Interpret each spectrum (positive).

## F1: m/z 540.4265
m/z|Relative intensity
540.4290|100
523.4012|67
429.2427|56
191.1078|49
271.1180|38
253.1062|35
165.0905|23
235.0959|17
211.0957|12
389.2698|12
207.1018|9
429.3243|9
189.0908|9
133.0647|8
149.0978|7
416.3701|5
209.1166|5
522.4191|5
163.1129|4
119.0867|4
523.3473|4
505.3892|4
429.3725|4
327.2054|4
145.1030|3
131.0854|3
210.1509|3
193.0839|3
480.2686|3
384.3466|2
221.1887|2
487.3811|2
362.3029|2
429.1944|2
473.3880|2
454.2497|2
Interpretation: Neutral losses: NH3 to 523.4012. Small ions: 163.1129 C11H15O+, 119.0867 C9H11+. Formula: undetermined. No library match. RT = 3.6 min

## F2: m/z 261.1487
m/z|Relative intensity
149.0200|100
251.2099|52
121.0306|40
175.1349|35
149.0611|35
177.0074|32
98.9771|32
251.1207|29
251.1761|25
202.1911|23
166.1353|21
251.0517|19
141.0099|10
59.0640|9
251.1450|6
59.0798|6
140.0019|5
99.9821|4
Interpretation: Tentative composition C16H21O3+. This scan alone may not settle the call. Some main peaks are unassigned, so the spectrum may be mixed. RT = 3.5 min

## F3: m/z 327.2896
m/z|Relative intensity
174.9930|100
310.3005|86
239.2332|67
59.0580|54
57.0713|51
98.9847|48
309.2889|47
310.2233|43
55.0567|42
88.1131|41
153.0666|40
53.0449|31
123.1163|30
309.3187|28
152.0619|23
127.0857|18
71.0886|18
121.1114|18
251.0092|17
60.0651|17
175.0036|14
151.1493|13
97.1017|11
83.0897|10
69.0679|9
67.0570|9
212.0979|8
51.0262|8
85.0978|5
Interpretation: Small ions: 151.1493 C11H19+, 123.1163 C9H15+, 97.1017 C7H13+, 88.1131 C5H14N+. Formula: undetermined. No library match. RT = 3.7 min

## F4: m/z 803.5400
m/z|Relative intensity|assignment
413.2669|100|
659.2900|28|
637.3127|17|
803.5432|16|C48H76NaO8+ precursor
301.1425|13|
691.4180|10|C40H60NaO8+
738.4410|7|
637.3575|4|
627.4380|3|
738.4802|3|
691.4831|2|
738.5460|2|
738.3883|2|
Interpretation: Tentative composition C48H76NaO8+. Class: Steroids and steroid derivatives. Estimated probability 0.62. RT = 3.4 min

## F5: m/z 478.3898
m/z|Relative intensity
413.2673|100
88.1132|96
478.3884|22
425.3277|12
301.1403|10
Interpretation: Tentative composition C29H52NO4+. This scan alone may not settle the call. RT = 3.5 min

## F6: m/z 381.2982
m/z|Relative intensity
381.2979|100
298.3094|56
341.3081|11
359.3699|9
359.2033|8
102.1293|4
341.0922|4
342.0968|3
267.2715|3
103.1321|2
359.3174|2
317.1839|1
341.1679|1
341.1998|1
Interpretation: The ion is C21H42NaO4+. This ion alone may not settle the call. RT = 3.7 min

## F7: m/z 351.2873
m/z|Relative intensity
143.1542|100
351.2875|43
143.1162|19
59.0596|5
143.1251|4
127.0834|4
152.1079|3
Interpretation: The ion is C20H40NaO3+. This ion alone may not settle the call. Some main peaks are unassigned, so the spectrum may be mixed. RT = 3.9 min

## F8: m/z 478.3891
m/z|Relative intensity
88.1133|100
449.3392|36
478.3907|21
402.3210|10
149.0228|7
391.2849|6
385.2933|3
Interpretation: Tentative composition C29H52NO4+. This scan alone may not settle the call. RT = 3.9 min

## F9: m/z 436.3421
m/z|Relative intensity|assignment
149.0235|100|C8H5O3+
391.2867|71|C24H39O4+
429.2375|70|
429.3205|25|
412.2964|14|
279.1608|12|C16H23O4+
395.2697|12|
436.3391|11|C26H46NO4+ precursor
167.0356|11|
419.3756|11|
429.3672|10|
412.2778|8|
412.3766|7|
377.3532|5|
395.3885|3|
395.2542|3|
419.1830|3|
195.1233|2|
175.1317|2|
Interpretation: Tentative composition C26H46NO4+. Class: Benzene and substituted derivatives. Estimated probability 0.82. RT = 3.4 min.
Candidates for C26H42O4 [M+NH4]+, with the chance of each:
Dinonyl phthalate, CCCCCCCCCOC(=O)c1ccccc1C(=O)OCCCCCCCCC (0.14)
bis(2-ethylheptyl) benzene-1,2-dicarboxylate, CCCCCC(CC)COC(=O)c1ccccc1C(=O)OCC(CC)CCCCC (0.06)
Octyl decyl phthalate, CCCCCCCCCCOC(=O)c1ccccc1C(=O)OCCCCCCCC (0.06)
2-octadecoxycarbonylbenzoic acid, CCCCCCCCCCCCCCCCCCOC(=O)c1ccccc1C(=O)O (0.05)
other (0.69)

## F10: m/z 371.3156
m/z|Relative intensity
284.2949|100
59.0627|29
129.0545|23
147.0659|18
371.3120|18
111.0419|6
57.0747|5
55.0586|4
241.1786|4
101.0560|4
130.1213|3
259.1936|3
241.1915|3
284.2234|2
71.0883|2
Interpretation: Likely formula C22H42O4 ([M+H]+, ion C22H43O4+). RT = 3.4 min

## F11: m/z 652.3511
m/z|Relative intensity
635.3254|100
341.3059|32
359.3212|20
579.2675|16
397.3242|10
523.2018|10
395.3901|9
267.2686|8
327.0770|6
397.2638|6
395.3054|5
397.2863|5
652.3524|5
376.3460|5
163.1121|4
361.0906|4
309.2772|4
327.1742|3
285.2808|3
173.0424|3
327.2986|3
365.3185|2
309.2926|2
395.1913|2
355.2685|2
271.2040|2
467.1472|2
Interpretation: Neutral losses: NH3 to 635.3254. Formula: undetermined. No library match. RT = 3.7 min

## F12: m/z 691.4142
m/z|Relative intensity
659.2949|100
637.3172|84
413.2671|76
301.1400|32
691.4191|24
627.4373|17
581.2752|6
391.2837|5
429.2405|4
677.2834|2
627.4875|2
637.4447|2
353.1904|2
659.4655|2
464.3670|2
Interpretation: Tentative composition C40H60NaO8+. This scan alone may not settle the call. Some main peaks are unassigned, so the spectrum may be mixed. RT = 3.4 min

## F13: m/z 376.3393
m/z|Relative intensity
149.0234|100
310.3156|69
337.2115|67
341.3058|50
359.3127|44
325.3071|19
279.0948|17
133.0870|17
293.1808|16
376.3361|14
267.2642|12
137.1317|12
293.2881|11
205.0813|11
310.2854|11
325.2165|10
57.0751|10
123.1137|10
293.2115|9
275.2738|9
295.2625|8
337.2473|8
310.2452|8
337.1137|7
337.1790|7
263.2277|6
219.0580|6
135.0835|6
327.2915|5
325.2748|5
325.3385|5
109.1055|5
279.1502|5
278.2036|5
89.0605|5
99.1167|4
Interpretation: Tentative composition C21H46NO4+. This scan alone may not settle the call. RT = 3.5 min

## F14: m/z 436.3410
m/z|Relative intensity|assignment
436.3430|100|C26H46NO4+ precursor
366.2635|78|C21H36NO4+
149.0244|30|C8H5O3+
391.2849|23|C24H39O4+
419.3741|17|
279.0928|13|
395.1368|8|
167.0332|7|C8H7O4+
366.3450|7|
377.1234|6|
401.3056|6|C26H41O3+
279.1584|5|C16H23O4+
297.0637|5|
366.1370|4|
401.3432|4|
419.3182|3|C26H43O4+
366.2102|3|
271.0857|3|
131.0524|3|
195.1223|3|
366.1919|3|
401.3213|2|
395.0943|2|
349.3043|2|
418.3374|2|
394.3043|2|
365.1117|2|
282.1856|2|
219.0573|2|
349.2260|2|
383.3203|2|
400.3381|2|
418.4111|2|
Interpretation: Tentative composition C26H46NO4+. Class: Benzene and substituted derivatives. Estimated probability 0.86. RT = 3.9 min

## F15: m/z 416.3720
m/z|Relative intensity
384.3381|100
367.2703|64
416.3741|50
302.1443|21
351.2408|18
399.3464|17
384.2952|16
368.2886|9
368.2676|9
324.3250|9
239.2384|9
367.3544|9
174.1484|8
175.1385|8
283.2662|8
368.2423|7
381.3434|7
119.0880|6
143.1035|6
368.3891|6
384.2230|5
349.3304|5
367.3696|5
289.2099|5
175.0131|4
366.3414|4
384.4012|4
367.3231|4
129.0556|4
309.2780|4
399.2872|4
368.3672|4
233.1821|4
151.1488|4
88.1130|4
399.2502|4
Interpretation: Tentative composition C24H50NO4+. Some main peaks are unassigned, so the spectrum may be mixed. RT = 3.6 min

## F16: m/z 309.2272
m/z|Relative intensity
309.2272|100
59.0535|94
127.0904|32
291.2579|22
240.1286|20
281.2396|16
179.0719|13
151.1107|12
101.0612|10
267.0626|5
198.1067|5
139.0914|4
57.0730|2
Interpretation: Tentative composition C15H33O6+. The call may need more than this one scan. Some main peaks are unassigned, so the spectrum may be mixed. RT = 3.6 min

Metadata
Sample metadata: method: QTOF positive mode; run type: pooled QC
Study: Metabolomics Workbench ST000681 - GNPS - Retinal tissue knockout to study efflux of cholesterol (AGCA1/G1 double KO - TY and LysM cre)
